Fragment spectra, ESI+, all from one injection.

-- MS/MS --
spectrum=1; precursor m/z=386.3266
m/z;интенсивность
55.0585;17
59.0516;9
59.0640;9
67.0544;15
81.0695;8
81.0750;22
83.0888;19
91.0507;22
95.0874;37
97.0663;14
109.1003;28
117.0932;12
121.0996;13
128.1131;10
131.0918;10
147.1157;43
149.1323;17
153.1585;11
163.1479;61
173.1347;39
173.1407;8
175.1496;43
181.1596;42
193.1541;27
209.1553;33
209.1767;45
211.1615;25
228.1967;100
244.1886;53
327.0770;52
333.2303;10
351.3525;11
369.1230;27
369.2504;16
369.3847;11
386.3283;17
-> Tentative composition C22H44NO4+. It comes off at 3.4 min.

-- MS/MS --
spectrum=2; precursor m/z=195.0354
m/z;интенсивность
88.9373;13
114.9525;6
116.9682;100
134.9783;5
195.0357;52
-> Reads as inorganic or metal-containing ion. It comes off at 3.5 min.

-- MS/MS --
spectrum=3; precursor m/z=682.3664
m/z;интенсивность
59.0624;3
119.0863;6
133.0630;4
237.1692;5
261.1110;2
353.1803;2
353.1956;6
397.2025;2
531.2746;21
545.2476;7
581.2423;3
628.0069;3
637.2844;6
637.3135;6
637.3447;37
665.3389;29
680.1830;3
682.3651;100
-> Losses from the precursor: NH3 to 665.3389, CH3NO to 637.3447. By mass alone: 119.0863 C9H11+. Candidate ion formulas, none certain: C37H52N3O9+ 0.13. It comes off at 3.5 min.

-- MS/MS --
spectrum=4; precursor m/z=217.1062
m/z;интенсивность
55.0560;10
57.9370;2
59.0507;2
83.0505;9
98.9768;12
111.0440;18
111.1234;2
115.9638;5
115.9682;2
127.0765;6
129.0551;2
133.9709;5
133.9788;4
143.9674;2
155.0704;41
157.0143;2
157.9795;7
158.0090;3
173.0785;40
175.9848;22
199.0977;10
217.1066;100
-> [M+H]+ of C10H16O5; best candidate, uncertain: Lactone G (AA-DEG), O=C1CCCCC(=O)OCCOCCO1. It comes off at 3.6 min.

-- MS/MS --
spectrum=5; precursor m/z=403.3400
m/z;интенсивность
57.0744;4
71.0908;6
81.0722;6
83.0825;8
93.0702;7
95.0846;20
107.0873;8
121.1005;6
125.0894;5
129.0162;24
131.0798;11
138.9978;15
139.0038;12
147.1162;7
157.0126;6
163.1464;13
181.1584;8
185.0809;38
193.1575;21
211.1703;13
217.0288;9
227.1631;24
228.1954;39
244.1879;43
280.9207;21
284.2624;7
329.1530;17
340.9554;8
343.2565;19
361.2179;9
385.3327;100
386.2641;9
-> The ion is C23H47O5+. A better scan would help confirm this. It comes off at 3.6 min.

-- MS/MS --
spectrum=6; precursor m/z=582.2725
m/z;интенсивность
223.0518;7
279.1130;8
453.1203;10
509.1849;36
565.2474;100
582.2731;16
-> Tentative composition C29H46NO7P2+. It comes off at 3.6 min.
Peaks: 582.2731 C29H46NO7P2+ (precursor); 565.2474 C29H43O7P2+ loss of NH3; 509.1849 C25H35O7P2+ loss of C4H11N; 453.1203 C21H27O7P2+ loss of C8H19N; 223.0518 C11H12O3P+

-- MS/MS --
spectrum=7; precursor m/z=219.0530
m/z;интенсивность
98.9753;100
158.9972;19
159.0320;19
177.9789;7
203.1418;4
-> Reads as metal adduct ion. It comes off at 3.6 min.

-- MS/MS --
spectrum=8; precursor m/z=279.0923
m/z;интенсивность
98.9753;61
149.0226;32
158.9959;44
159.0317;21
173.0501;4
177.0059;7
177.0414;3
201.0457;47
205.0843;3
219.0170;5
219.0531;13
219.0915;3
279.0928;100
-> The ion is C18H16OP+. Much of the strong signal is not assigned to this ion. It comes off at 3.6 min.

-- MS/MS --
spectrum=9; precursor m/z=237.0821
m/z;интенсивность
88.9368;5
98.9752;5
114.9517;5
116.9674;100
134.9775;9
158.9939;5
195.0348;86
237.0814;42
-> Likely calcium adduct ion: CaC8H21O3S+. It comes off at 3.7 min.

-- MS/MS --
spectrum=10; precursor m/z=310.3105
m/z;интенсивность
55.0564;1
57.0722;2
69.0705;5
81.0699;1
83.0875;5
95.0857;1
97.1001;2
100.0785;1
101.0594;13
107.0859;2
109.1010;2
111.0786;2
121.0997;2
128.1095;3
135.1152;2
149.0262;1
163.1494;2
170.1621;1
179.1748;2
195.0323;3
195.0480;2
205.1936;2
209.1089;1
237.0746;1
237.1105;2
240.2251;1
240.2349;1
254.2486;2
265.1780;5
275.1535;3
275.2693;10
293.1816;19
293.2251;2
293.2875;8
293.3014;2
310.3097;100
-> Tentative composition C20H40NO+. It comes off at 3.7 min.

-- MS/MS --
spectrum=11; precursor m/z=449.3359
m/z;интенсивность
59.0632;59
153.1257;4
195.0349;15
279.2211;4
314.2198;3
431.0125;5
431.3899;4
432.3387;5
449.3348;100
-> Tentative composition C26H45N2O4+. A better scan would help confirm this. It comes off at 3.7 min.

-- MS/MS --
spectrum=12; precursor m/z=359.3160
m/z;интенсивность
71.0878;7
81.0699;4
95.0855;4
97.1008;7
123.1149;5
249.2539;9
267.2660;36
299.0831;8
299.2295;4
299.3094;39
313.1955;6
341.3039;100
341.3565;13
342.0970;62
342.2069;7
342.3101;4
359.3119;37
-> The ion is C21H43O4+. A better scan would help confirm this. It comes off at 3.8 min.

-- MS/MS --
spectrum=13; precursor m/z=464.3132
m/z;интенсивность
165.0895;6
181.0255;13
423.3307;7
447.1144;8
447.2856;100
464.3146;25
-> Losses from the precursor: NH3 to 447.2856. Candidate ion formulas, none certain: C25H42N3O5+ 0.27; C28H43NNaO3+ 0.09. It comes off at 3.8 min.

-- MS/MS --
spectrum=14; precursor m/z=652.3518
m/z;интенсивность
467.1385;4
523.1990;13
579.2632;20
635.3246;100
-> Tentative composition C34H56NO7P2+. It comes off at 3.8 min.
Peaks: 635.3246 C34H53O7P2+ loss of NH3; 579.2632 C30H45O7P2+ loss of C4H11N; 523.1990 C26H37O7P2+ loss of C8H19N; 467.1385 C22H29O7P2+ loss of C12H27N

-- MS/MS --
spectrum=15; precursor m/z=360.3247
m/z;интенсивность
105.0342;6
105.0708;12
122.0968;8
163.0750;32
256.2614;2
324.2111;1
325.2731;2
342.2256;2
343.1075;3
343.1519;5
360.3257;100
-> The ion is C24H42NO+. It comes off at 4.0 min.

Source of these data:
Method: positive mode
Run type: pooled QC
Project: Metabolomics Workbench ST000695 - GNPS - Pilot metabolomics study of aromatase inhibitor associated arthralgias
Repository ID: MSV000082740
